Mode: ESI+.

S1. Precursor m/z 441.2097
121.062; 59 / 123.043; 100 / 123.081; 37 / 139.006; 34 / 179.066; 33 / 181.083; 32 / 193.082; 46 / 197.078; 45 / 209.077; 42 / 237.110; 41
No annotation. Eluted at 473 s.

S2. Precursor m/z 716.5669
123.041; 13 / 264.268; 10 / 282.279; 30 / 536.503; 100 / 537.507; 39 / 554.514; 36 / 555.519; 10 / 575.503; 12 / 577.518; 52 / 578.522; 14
Tentatively the lipid HexCer 34:1;O3 (C40H77NO9, [M+H]+). (p = 0.51). Eluted at 602 s.
Assigned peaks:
264.268: C18H34N+
282.279: C18H36NO+
536.503: C34H66NO3+
554.514: C34H68NO4+
575.503: C37H67O4+
577.518: C37H69O4+

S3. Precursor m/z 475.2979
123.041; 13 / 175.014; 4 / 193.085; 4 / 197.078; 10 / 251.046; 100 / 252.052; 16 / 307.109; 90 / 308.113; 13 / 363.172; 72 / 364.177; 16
Ion C28H44O4P+, likely [M+H]+ of C28H43O4P; structure open. Class: Organic phosphoric acids and derivatives. (p = 0.87). Eluted at 499 s.
Assigned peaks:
175.014: C6H8O4P+
251.046: C12H12O4P+
307.109: C16H20O4P+
363.172: C20H28O4P+
Ranked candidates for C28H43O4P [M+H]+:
bis(2,4-ditert-butylphenyl) hydrogen phosphate, CC(C)(C)c1ccc(OP(=O)(O)Oc2ccc(C(C)(C)C)cc2C(C)(C)C)c(C(C)(C)C)c1: 0.30
bis(2,6-ditert-butylphenyl) hydrogen phosphate, CC(C)(C)c1cccc(C(C)(C)C)c1OP(=O)(O)Oc1c(C(C)(C)C)cccc1C(C)(C)C: 0.07
CC(C)(C)CC(C)(C)c1ccc(OP(=O)(O)Oc2ccc(C(C)(C)CC(C)(C)C)cc2)cc1: 0.04
bis(3,5-ditert-butylphenyl) hydrogen phosphate, CC(C)(C)c1cc(OP(=O)(O)Oc2cc(C(C)(C)C)cc(C(C)(C)C)c2)cc(C(C)(C)C)c1: 0.03
something else: 0.56

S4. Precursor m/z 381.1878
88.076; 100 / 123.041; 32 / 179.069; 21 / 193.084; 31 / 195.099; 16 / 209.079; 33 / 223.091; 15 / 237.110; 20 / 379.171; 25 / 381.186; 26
Ion formula probably C18H30NaO7+. This spectrum alone may not be enough to confirm it. (p = 0.54). Eluted at 606 s.
Assigned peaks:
195.099: C9H16NaO3+
381.186: C18H30NaO7+ (precursor)

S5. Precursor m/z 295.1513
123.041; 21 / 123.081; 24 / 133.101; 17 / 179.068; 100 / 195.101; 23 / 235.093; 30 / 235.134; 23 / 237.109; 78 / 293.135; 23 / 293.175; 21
Ion formula probably C12H19N6O3+. This spectrum alone may not be enough to confirm it. (p = 0.68). Eluted at 622 s.
Assigned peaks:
235.093: C9H11N6O2+ loss of C3H8O
Ranked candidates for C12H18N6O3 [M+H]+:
Puromycin aminonucleoside, CN(C)c1ncnc2c1ncn2C1OC(CO)C(N)C1O: 0.52
CN(C)c1ncnc2c1ncn2C1OC(CO)C(O)C1N: 0.03
something else: 0.45

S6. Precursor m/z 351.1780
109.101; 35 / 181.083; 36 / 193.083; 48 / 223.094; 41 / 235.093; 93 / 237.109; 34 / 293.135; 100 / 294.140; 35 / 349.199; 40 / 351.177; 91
Ion C17H28NaO6+, likely [M+Na]+ of C17H28O6; structure open. (p = 0.78). Eluted at 618 s.
Assigned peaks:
109.101: C8H13+
181.083: C8H14NaO3+
223.094: C10H16NaO4+
235.093: C11H16NaO4+
293.135: C14H22NaO5+ loss of C3H6O
351.177: C17H28NaO6+ (precursor)

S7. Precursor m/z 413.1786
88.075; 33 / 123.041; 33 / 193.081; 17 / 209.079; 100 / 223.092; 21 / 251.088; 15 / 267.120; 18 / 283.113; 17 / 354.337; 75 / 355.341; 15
Mass differences fit C6H10O4 to 267.120. Low-mass fragments fit 88.075 C4H10NO+. Eluted at 570 s.

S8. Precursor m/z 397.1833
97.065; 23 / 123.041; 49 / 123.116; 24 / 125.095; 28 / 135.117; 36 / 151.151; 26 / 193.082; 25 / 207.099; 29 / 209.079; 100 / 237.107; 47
Ion formula probably C18H30NaO8+. (p = 0.55). Eluted at 475 s.
Assigned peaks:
97.065: C6H9O+
123.116: C9H15+
125.095: C8H13O+
135.117: C10H15+
207.099: C10H16NaO3+

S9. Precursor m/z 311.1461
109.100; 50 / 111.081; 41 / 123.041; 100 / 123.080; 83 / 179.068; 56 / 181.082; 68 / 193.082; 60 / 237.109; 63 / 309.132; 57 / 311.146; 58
Ion C14H24NaO6+, likely [M+Na]+ of C14H24O6; structure open. A better scan would help confirm this. (p = 0.75). Eluted at 612 s.
Assigned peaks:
109.100: C8H13+
179.068: C8H12NaO3+
181.082: C8H14NaO3+
311.146: C14H24NaO6+ (precursor)

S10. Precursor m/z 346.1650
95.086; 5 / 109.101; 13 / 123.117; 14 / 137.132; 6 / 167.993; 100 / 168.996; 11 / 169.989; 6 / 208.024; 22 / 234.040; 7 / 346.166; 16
Ion formula probably C19H24NO5+. This spectrum alone may not be enough to confirm it. (p = 0.72). Eluted at 577 s.
Assigned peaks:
95.086: C7H11+
109.101: C8H13+
123.117: C9H15+
137.132: C10H17+
208.024: C9H6NO5+
234.040: C11H8NO5+
346.166: C19H24NO5+ (precursor)

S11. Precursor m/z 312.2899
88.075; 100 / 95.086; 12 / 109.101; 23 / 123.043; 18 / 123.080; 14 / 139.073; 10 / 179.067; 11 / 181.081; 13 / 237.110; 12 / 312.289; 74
The ion is C19H38NO2+. A better scan would help confirm this. (p = 0.98). Eluted at 512 s.
Assigned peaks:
88.075: C4H10NO+
95.086: C7H11+
109.101: C8H13+
312.289: C19H38NO2+ (precursor)

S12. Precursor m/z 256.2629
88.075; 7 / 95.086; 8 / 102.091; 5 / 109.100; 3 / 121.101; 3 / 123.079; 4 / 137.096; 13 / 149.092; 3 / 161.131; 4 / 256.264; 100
The ion is C16H34NO+. A better scan would help confirm this. Eluted at 496 s.

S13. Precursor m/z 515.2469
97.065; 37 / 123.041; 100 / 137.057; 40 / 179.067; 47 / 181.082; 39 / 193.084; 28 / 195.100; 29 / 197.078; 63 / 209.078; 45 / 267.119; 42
Ion formula probably C23H40NaO11+. A better scan would help confirm this. (p = 0.52). Eluted at 637 s.
Assigned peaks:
97.065: C6H9O+
179.067: C8H12NaO3+
195.100: C11H15O3+
197.078: C8H14NaO4+
267.119: C12H20NaO5+

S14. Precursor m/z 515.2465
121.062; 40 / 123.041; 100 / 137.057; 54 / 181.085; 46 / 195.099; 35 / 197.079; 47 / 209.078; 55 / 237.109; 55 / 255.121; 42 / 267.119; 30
Ion formula probably C23H40NaO11+. A better scan would help confirm this. (p = 0.75). Eluted at 589 s.
Assigned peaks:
121.062: C6H10NaO+
181.085: C10H13O3+
195.099: C9H16NaO3+
197.079: C10H13O4+
255.121: C13H19O5+
267.119: C12H20NaO5+

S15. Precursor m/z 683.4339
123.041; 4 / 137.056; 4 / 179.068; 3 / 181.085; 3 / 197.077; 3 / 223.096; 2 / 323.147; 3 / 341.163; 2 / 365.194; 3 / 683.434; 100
Tentatively CCCCCCCCCc1ccc(OCCOCCOCCOCCOCCOCCOCCOCCOCCOCCO)cc1 or a related isomer (C35H64O11, [M+Na]+). Another ion of the same compound would help confirm this. (p = 0.51). Eluted at 455 s.
Assigned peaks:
179.068: C8H12NaO3+
181.085: C10H13O3+
197.077: C8H14NaO4+
223.096: C12H15O4+
683.434: C35H64NaO11+ (precursor)

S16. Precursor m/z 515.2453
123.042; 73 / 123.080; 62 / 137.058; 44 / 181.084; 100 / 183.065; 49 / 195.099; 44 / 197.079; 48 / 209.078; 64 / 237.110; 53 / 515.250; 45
Ion formula probably C21H35N6O9+. This spectrum alone may not be enough to confirm it. (p = 0.70). Eluted at 451 s.
Assigned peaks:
181.084: C10H13O3+
183.065: C9H11O4+
195.099: C7H11N6O+
515.250: C21H35N6O9+ (precursor)

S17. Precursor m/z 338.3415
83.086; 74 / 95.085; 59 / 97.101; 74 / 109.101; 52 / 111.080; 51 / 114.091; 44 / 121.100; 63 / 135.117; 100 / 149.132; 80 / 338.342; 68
Ion C22H44NO+, likely [M+H]+ of C22H43NO; structure open. Class: Fatty Acyls. (p = 0.95). Eluted at 578 s.
Assigned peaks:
83.086: C6H11+
95.085: C7H11+
97.101: C7H13+
109.101: C8H13+
111.080: C7H11O+
114.091: C6H12NO+
121.100: C9H13+
135.117: C10H15+
149.132: C11H17+
338.342: C22H44NO+ (precursor)

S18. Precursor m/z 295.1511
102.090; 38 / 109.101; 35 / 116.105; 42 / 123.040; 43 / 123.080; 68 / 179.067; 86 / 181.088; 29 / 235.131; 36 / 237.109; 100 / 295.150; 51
Ion formula probably C14H24NaO5+. A better scan would help confirm this. (p = 0.72). Eluted at 559 s.
Assigned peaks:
109.101: C8H13+
179.067: C8H12NaO3+
235.131: C12H20NaO3+ loss of C2H4O2
295.150: C14H24NaO5+ (precursor)
Ranked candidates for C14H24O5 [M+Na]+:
1,2-bis[(4S)-2,2-dimethyl-1,3-dioxolan-4-yl]but-3-en-2-ol, C=CC(O)(CC1COC(C)(C)O1)C1COC(C)(C)O1: 0.10
something else: 0.90

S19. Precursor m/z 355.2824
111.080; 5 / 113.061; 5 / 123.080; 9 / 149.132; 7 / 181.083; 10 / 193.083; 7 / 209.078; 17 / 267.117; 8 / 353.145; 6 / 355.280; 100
Low-mass fragments fit 149.132 C11H17+. Eluted at 464 s.

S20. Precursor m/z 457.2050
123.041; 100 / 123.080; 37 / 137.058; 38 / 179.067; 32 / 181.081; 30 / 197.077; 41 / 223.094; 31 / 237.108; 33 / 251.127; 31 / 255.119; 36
Ion C20H34NaO10+, likely [M+Na]+ of C20H34O10; structure open. A better scan would help confirm this. (p = 0.75). Eluted at 633 s.
Assigned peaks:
179.067: C8H12NaO3+
197.077: C8H14NaO4+
223.094: C10H16NaO4+
251.127: C14H19O4+
255.119: C11H20NaO5+

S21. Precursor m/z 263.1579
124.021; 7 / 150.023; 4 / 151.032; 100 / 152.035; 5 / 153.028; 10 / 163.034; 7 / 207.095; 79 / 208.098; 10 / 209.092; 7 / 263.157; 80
[M+H]+ of C15H22N2S; best candidate, uncertain: N,N-dibutyl-1,3-benzothiazol-2-amine, CCCCN(CCCC)c1nc2ccccc2s1. (p = 0.52). Eluted at 435 s.
Assigned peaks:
124.021: C6H6NS+
151.032: C7H7N2S+
207.095: C11H15N2S+ loss of C4H8
263.157: C15H23N2S+ (precursor)
Ranked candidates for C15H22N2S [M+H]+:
N,N-dibutyl-1,3-benzothiazol-2-amine, CCCCN(CCCC)c1nc2ccccc2s1: 0.52
N,N-bis(2-methylpropyl)-1,3-benzothiazol-2-amine, CC(C)CN(CC(C)C)c1nc2ccccc2s1: 0.04
something else: 0.44

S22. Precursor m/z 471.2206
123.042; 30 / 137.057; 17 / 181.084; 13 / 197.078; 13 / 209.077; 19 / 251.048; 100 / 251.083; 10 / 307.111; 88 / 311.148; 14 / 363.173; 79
Not annotated. Eluted at 498 s.

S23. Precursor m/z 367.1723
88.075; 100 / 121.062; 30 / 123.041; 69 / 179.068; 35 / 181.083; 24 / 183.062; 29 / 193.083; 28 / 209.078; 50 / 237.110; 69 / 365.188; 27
Ion formula probably C17H28NaO7+. This spectrum alone may not be enough to confirm it. (p = 0.68). Eluted at 591 s.
Assigned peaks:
121.062: C6H10NaO+
181.083: C8H14NaO3+
183.062: C7H12NaO4+

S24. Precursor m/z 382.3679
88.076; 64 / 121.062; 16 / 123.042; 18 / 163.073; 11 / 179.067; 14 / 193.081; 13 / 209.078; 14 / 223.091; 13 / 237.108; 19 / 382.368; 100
Ion formula probably C24H48NO2+. A better scan would help confirm this. Eluted at 610 s.

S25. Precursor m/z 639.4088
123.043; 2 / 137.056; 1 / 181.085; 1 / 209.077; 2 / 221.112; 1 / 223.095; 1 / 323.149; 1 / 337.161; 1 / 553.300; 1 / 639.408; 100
Ion formula probably C33H60NaO10+. A better scan would help confirm this. (p = 0.83). Eluted at 455 s.
Assigned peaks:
181.085: C10H13O3+
323.149: C17H23O6+
337.161: C16H26NaO6+
553.300: C27H46NaO10+ loss of C6H14
639.408: C33H60NaO10+ (precursor)
Ranked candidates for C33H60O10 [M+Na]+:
Nonoxynol-9, CCCCCCCCCc1ccc(OCCOCCOCCOCCOCCOCCOCCOCCOCCO)cc1: 0.12
CC(C)OC(C)C(=O)C(C)(C)C(C)(C)OCC(=O)C(C)(C)OCCOC(C)(C)C(=O)C(C)OC(C)(C)C(C)(C)C(=O)CO: 0.04
something else: 0.84

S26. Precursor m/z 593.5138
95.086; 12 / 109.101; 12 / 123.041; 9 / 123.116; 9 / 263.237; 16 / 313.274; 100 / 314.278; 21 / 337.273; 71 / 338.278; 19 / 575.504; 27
Ion formula probably C37H69O5+. Eluted at 628 s.
Assigned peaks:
95.086: C7H11+
109.101: C8H13+
123.116: C9H15+
263.237: C18H31O+
313.274: C19H37O3+
337.273: C21H37O3+
575.504: C37H67O4+ loss of H2O

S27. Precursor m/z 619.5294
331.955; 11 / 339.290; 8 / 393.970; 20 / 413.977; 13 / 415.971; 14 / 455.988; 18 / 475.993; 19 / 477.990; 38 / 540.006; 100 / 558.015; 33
Ion formula probably C39H71O5+. Much of the strong signal is not assigned to this ion. Eluted at 631 s.

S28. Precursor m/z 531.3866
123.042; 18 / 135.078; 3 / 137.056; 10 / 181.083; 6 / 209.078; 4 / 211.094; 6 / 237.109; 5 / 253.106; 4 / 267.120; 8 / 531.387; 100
Ranked ion formulas (unconfirmed): C27H56NaO8+ (88% of fragment height). Eluted at 470 s.

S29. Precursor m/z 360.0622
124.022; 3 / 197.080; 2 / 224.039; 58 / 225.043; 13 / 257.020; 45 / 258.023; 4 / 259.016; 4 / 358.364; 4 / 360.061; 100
Ion formula probably C20H14N3S2+. (p = 0.58). Eluted at 478 s.
Assigned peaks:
124.022: C6H6NS+
224.039: C13H8N2S+•
257.020: C13H9N2S2+
360.061: C20H14N3S2+ (precursor)

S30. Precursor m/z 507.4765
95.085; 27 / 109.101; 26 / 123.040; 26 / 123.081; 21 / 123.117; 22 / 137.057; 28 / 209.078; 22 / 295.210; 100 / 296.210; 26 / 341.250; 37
Low-mass fragments fit 123.117 C9H15+, 109.101 C8H13+, 95.085 C7H11+. Eluted at 625 s.

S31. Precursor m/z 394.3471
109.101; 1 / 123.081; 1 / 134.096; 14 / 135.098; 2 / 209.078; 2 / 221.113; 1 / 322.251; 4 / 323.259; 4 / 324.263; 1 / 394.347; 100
[M+H]+ of C28H43N; best candidate, uncertain: DODPA, CC(C)(C)CC(C)(C)c1ccc(Nc2ccc(C(C)(C)CC(C)(C)C)cc2)cc1. (p = 0.67). Eluted at 619 s.
Assigned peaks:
109.101: C8H13+
134.096: C9H12N+
322.251: C23H32N+ loss of C5H12
323.259: C23H33N+•
394.347: C28H44N+ (precursor)
Ranked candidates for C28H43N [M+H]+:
DODPA, CC(C)(C)CC(C)(C)c1ccc(Nc2ccc(C(C)(C)CC(C)(C)C)cc2)cc1: 0.67
CCCCCC(C)(C)c1ccc(Nc2ccc(C(C)(C)CCCCC)cc2)cc1: 0.05
something else: 0.28

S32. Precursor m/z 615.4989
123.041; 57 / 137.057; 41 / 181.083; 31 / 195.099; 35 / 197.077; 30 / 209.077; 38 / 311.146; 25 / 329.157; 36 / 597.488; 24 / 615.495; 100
The ion is C39H67O5+. A better scan would help confirm this. Eluted at 590 s.

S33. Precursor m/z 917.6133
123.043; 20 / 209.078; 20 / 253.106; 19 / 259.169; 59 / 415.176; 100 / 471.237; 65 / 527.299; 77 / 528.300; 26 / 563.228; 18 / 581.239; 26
[M+H]+ of C56H84O10; best candidate, uncertain: CC(C)(C)c1cc(CCC(=O)OCC(CO)(COC(=O)CCc2cc(C(C)(C)C)c(O)c(C(C)(C)C)c2)COC(=O)CCc2cc(C(C)(C)C)c(O)c(C(C)(C)C)c2)cc(C(C)(C)C)c1O. A better scan would help confirm this. (p = 0.68). Eluted at 604 s.
Assigned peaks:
253.106: C13H17O5+
259.169: C17H23O2+
415.176: C23H27O7+
471.237: C27H35O7+
527.299: C31H43O7+
563.228: C32H35O9+
581.239: C32H37O10+
Ranked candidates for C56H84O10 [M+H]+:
CC(C)(C)c1cc(CCC(=O)OCC(CO)(COC(=O)CCc2cc(C(C)(C)C)c(O)c(C(C)(C)C)c2)COC(=O)CCc2cc(C(C)(C)C)c(O)c(C(C)(C)C)c2)cc(C(C)(C)C)c1O: 0.68
something else: 0.32

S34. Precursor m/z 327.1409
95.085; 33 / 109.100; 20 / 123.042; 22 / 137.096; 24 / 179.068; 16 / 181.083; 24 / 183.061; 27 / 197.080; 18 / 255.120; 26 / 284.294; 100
Ion formula probably C14H24NaO7+. This spectrum alone may not be enough to confirm it. (p = 0.62). Eluted at 576 s.
Assigned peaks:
95.085: C7H11+
109.100: C8H13+
137.096: C9H13O+
179.068: C8H12NaO3+
181.083: C8H14NaO3+
197.080: C10H13O4+
255.120: C11H20NaO5+ loss of C3H4O2

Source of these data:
Source given for the study: food metagenome
MS platform: maXis
Material: food and beverage
Extract: ethanol
Method: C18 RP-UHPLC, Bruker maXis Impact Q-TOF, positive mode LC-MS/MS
Title: Global Foodomics dataset 3500
Keywords: food
